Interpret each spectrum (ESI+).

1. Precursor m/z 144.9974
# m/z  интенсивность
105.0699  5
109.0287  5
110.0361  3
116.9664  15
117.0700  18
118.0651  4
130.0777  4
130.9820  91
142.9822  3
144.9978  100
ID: Likely inorganic or metal-containing ion. Confidence 0.80. RT 502 s.

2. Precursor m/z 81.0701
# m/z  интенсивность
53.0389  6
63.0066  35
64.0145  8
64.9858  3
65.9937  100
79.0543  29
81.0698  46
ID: Composition C6H9+; not identified further. This ion alone may not settle the call. RT 503 s.

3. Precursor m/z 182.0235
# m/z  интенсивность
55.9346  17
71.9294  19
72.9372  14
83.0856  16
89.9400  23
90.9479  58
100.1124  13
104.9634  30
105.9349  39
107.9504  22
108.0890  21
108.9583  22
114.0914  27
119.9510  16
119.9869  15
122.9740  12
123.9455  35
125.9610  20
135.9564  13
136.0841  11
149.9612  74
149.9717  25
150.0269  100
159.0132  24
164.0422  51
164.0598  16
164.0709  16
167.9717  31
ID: Reads as iron adduct ion (FeC4H14O4+). Confidence 0.90. RT 503 s.

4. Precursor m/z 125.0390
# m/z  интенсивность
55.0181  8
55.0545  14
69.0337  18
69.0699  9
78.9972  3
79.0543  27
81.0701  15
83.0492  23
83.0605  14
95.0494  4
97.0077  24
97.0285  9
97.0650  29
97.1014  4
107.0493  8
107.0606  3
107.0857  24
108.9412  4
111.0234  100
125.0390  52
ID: Mass differences fit C2H4 to 97.0077. No confident formula. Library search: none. RT 503 s.

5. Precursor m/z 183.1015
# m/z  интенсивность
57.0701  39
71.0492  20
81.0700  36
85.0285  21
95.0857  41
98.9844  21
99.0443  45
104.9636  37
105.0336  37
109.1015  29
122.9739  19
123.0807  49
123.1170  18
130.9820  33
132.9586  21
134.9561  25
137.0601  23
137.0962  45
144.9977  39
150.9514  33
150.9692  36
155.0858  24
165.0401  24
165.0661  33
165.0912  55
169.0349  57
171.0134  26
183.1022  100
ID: Composition C10H15O3+; not identified further. Confidence 0.99. RT 505 s.
Assigned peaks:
57.0701 C4H9+
71.0492 C4H7O+
81.0700 C6H9+
85.0285 C4H5O2+ (C6H10O lost)
95.0857 C7H11+ (C3H4O3 lost)
99.0443 C5H7O2+ (C5H8O lost)
105.0336 C7H5O+ (C3H10O2 lost)
109.1015 C8H13+ (C2H2O3 lost)
123.0807 C8H11O+ (C2H4O2 lost)
137.0601 C8H9O2+ (C2H6O lost)
137.0962 C9H13O+ (CH2O2 lost)
165.0912 C10H13O2+ (H2O lost)
183.1022 C10H15O3+ (precursor)

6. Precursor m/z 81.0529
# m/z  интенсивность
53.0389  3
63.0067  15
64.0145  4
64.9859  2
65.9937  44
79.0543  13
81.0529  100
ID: Tentative composition C5H6N+. What was isolated is the M+1 isotope of that ion. RT 506 s.

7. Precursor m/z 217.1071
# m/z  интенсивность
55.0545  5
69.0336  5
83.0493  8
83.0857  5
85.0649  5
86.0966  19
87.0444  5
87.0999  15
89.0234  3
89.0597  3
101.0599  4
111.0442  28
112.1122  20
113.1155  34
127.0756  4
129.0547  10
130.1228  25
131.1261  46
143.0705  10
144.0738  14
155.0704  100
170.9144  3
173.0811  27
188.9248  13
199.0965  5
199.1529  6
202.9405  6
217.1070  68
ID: Tentative composition C9H14N4NaO+. RT 508 s.

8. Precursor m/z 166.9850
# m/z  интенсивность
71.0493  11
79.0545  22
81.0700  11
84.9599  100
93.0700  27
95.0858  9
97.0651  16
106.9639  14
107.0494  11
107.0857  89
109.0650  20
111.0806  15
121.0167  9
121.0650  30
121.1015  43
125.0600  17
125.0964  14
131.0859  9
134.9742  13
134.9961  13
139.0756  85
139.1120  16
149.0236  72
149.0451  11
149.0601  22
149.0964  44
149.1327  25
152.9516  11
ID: Mass differences fit C2H4O2 to 106.9639. No confident formula. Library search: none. RT 509 s.

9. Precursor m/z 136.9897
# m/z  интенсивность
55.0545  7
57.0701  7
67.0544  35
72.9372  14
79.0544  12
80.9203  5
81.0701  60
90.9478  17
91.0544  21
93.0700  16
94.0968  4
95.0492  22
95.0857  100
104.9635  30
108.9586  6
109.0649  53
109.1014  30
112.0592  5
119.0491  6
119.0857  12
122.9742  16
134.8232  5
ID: Reads as iron adduct ion (FeC2H9O3+). This scan alone may not settle the call. Confidence 0.95. RT 510 s.

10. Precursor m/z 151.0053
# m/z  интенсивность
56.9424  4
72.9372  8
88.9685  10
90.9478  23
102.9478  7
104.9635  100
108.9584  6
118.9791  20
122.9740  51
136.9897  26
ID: Likely inorganic or metal-containing ion. Confidence 0.80. RT 510 s.

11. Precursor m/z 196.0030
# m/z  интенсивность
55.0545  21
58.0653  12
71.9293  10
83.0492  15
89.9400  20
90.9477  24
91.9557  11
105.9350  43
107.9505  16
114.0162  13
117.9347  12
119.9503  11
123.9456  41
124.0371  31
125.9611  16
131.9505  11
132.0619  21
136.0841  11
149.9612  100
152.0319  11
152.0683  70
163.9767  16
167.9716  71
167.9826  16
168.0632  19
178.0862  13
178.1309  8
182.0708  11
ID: Reads as iron adduct ion (FeC4H12O5+). Confidence 0.97. RT 511 s.

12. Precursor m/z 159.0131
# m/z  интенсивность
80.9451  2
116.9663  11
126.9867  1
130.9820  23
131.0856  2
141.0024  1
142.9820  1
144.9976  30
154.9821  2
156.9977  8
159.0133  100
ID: Mass differences fit C2H4 to 130.9820, C3H6 to 116.9663. No confident formula. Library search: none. RT 511 s.

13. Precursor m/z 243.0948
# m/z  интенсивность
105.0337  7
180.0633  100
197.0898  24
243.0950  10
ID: [M+H]+ of C8H13F3N2O3; best candidate, uncertain: N(6)-trifluoroacetyl-lysine, NC(CCCCNC(=O)C(F)(F)F)C(=O)O. Likely class: Carboxylic acids and derivatives. Confidence 0.64. RT 513 s.
Ranked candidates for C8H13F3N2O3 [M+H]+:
N(6)-trifluoroacetyl-lysine, NC(CCCCNC(=O)C(F)(F)F)C(=O)O: 64%
none of these: 36%
Assigned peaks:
105.0337 C7H5O+
180.0633 C7H9F3NO+ (CH5NO2 lost)
197.0898 C7H12F3N2O+ (CH2O2 lost)
243.0950 C8H14F3N2O3+ (precursor)

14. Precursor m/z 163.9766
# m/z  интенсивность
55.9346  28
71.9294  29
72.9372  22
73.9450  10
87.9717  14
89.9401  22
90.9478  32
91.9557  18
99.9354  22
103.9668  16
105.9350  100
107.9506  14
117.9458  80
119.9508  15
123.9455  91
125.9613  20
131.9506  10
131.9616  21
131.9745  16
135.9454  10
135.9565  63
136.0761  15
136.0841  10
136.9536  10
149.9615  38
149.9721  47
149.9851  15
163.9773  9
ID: Likely inorganic or metal-containing ion. Confidence 0.80. RT 513 s.

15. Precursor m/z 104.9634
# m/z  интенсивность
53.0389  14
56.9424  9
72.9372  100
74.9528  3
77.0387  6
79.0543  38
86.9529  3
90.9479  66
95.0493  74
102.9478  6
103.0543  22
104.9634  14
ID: Reads as iron adduct ion (FeCH5O2+). Confidence 0.97. RT 513 s.

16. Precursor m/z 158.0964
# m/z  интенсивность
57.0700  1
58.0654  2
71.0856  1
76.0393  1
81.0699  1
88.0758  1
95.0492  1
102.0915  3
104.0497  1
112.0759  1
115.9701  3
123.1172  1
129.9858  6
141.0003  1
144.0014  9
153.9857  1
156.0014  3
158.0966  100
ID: Fragments with one fitting formula: 104.0497 C7H6N+. No confident formula. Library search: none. RT 516 s.

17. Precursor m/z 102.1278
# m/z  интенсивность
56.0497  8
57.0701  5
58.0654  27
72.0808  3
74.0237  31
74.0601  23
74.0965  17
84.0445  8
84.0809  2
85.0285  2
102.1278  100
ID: Likely formula C6H15N ([M+H]+, ion C6H16N+). RT 516 s.

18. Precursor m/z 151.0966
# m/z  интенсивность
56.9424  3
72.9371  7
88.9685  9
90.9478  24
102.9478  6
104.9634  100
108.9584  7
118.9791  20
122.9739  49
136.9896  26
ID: Likely formula C6H14O4 ([M+H]+, ion C6H15O4+). Much of the strong signal is not assigned to this ion. RT 516 s.

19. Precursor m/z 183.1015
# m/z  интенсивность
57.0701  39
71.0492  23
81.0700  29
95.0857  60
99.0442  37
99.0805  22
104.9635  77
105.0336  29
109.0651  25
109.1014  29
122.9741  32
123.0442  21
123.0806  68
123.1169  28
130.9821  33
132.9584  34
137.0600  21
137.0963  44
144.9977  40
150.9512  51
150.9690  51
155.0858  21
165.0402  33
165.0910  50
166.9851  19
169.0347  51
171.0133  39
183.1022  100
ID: Likely formula C10H14O3 ([M+H]+, ion C10H15O3+). RT 517 s.

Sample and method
Instrument: Q Exactive HF
Material: river surface water
Extract: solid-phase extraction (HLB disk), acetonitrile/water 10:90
Setting: river, Luxembourg monitoring
Method: LC-HRMS Q Exactive HF, positive mode
Title: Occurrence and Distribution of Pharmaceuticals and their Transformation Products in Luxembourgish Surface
